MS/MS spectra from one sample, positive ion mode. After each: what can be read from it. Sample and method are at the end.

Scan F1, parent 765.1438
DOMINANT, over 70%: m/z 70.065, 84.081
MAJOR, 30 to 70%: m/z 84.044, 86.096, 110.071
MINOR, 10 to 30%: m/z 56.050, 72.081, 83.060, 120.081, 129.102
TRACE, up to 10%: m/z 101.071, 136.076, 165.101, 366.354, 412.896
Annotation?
Small ions: 136.076 C8H10NO+, 129.102 C6H13N2O+, 120.081 C8H10N+, 110.071 C5H8N3+, 101.071 C4H9N2O+, 86.096 C5H12N+, 84.081 C5H10N+, 84.044 C4H6NO+, 83.060 C4H7N2+, 72.081 C4H10N+, 70.065 C4H8N+, 56.050 C3H6N+. Often a marker: 110.071 (histidine immonium), 86.096 (leucine or isoleucine immonium), 84.081 (lysine or pipecolate immonium); isomers are possible. Elutes at 365 s.

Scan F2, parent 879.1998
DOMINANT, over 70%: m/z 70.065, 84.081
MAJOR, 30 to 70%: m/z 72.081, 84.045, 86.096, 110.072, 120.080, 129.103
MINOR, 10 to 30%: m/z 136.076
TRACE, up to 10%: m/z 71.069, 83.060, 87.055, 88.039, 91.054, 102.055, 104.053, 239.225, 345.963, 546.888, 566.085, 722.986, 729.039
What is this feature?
Small ions: 136.076 C8H10NO+, 129.103 C6H13N2O+, 120.080 C8H10N+, 110.072 C5H8N3+, 102.055 C4H8NO2+, 91.054 C7H7+, 88.039 C3H6NO2+, 87.055 C3H7N2O+, 86.096 C5H12N+, 84.081 C5H10N+, 84.045 C4H6NO+, 83.060 C4H7N2+, 72.081 C4H10N+, 70.065 C4H8N+. Often a marker: 136.076 (tyrosine immonium), 120.080 (phenylalanine immonium), 110.072 (histidine immonium); isomers are possible. Elutes at 368 s.

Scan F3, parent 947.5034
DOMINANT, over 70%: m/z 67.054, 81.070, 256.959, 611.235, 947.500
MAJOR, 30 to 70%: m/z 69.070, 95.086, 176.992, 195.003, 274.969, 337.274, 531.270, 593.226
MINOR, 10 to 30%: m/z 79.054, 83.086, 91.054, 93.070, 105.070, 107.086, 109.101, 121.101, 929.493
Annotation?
[M+Na]+ of C45H82O15P2; probably CCCCCC=CCC=CCCCCCCCC(=O)OCC(O)COP(=O)(O)OCC(O)COP(=O)(O)OCC(O)COC(=O)CCCCCCCC=CCC=CCCCCC or a near isomer. (p = 0.77). Elutes at 341 s.
Possible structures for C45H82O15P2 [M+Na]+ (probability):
- CCCCCC=CCC=CCCCCCCCC(=O)OCC(O)COP(=O)(O)OCC(O)COP(=O)(O)OCC(O)COC(=O)CCCCCCCC=CCC=CCCCCC (77%)
- other (23%)
Peak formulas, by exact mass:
- 67.054 C5H7+
- 69.070 C5H9+
- 79.054 C6H7+
- 81.070 C6H9+
- 83.086 C6H11+
- 91.054 C7H7+
- 93.070 C7H9+
- 95.086 C7H11+
- 105.070 C8H9+
- 107.086 C8H11+
- 109.101 C8H13+
- 121.101 C9H13+
- 176.992 C3H7NaO5P+
- 195.003 C3H9NaO6P+
- 256.959 C3H8NaO8P2+
- 274.969 C3H10NaO9P2+
- 337.274 C21H37O3+
- 531.270 C24H45NaO9P+
- 593.226 C24H44NaO11P2+
- 611.235 C24H46NaO12P2+
- 929.493 C45H80NaO14P2+ loss of H2O
- 947.500 C45H82NaO15P2+ (precursor)

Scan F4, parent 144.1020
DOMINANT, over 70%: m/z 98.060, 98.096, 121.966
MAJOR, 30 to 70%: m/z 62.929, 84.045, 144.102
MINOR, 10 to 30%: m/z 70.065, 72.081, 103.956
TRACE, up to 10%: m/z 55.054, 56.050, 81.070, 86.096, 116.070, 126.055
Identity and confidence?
The ion is C7H14NO2+. Class: Carboxylic acids and derivatives. A better scan would help confirm this. (p = 0.92). Elutes at 195 s.
Peak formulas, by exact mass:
- 55.054 C4H7+ loss of C3H7NO2
- 70.065 C4H8N+ loss of C3H6O2
- 72.081 C4H10N+ loss of C3H4O2
- 84.045 C4H6NO+ loss of C3H8O
- 98.060 C5H8NO+ loss of C2H6O
- 98.096 C6H12N+ loss of CH2O2
- 144.102 C7H14NO2+ (precursor)

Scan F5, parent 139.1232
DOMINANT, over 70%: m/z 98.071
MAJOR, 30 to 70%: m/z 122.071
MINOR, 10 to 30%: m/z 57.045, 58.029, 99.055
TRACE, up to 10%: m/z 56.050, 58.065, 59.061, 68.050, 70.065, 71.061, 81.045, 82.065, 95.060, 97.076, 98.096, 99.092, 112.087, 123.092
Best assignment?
The ion is C8H15N2+. This ion alone may not settle the call. Much of the strong signal is not assigned to this ion. Elutes at 267 s.

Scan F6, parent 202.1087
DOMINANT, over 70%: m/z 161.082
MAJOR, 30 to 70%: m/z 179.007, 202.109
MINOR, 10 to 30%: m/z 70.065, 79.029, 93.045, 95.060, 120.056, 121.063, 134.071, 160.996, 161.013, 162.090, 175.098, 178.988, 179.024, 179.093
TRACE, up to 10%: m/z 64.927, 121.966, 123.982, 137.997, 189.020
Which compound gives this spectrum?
Best ion formula, uncertain: C10H12N5+. (p = 0.76). Elutes at 328 s.
Peak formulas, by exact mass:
- 70.065 C4H8N+ loss of C6H4N4
- 79.029 C4H3N2+ loss of C6H9N3
- 93.045 C5H5N2+ loss of C5H7N3
- 95.060 C5H7N2+ loss of C5H5N3
- 120.056 C6H6N3+ loss of C4H6N2
- 121.063 C6H7N3+•
- 134.071 C7H8N3+ loss of C3H4N2
- 161.082 C8H9N4+ loss of C2H3N
- 162.090 C8H10N4+•
- 175.098 C9H11N4+ loss of HCN
- 202.109 C10H12N5+ (precursor)

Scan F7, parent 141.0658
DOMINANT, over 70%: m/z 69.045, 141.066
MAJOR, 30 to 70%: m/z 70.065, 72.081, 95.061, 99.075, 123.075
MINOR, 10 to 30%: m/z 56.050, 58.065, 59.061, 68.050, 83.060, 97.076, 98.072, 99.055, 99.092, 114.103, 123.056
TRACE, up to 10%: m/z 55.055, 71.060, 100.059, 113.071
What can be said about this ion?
Ion C6H9N2O2+, likely [M+H]+ of C6H8N2O2; structure open. (p = 0.82). Elutes at 332 s.
Peak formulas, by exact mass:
- 55.055 C4H7+ loss of C2H2N2O2
- 56.050 C3H6N+ loss of C3H3NO2
- 58.065 C3H8N+ loss of C3HNO2
- 59.061 C2H7N2+ loss of C4H2O2
- 68.050 C4H6N+ loss of C2H3NO2
- 69.045 C3H5N2+ loss of C3H4O2
- 70.065 C4H8N+ loss of C2HNO2
- 71.060 C3H7N2+ loss of C3H2O2
- 83.060 C4H7N2+ loss of C2H2O2
- 95.061 C5H7N2+ loss of CH2O2
- 97.076 C5H9N2+ loss of CO2
- 99.055 C4H7N2O+ loss of C2H2O
- 113.071 C5H9N2O+ loss of CO
- 123.056 C6H7N2O+ loss of H2O
- 141.066 C6H9N2O2+ (precursor)

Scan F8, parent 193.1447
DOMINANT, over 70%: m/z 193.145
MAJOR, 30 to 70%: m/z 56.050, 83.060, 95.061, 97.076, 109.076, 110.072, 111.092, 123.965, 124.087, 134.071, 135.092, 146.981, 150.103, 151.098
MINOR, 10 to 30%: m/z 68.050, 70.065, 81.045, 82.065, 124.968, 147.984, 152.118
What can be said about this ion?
Best ion formula, uncertain: C10H17N4+. (p = 0.81). Elutes at 274 s.
Peak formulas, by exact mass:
- 56.050 C3H6N+ loss of C7H11N3
- 68.050 C4H6N+ loss of C6H11N3
- 70.065 C4H8N+ loss of C6H9N3
- 81.045 C4H5N2+ loss of C6H12N2
- 82.065 C5H8N+ loss of C5H9N3
- 83.060 C4H7N2+ loss of C6H10N2
- 95.061 C5H7N2+ loss of C5H10N2
- 97.076 C5H9N2+ loss of C5H8N2
- 109.076 C6H9N2+ loss of C4H8N2
- 110.072 C5H8N3+ loss of C5H9N
- 111.092 C6H11N2+ loss of C4H6N2
- 124.087 C6H10N3+ loss of C4H7N
- 134.071 C7H8N3+ loss of C3H9N
- 135.092 C8H11N2+ loss of C2H6N2
- 150.103 C8H12N3+ loss of C2H5N
- 151.098 C7H11N4+ loss of C3H6
- 152.118 C8H14N3+ loss of C2H3N
- 193.145 C10H17N4+ (precursor)

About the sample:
MS platform: Q Exactive
Run type: blank
Method: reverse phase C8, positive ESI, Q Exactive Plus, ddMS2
Title: Mice GIMap Large-Intestine Positive
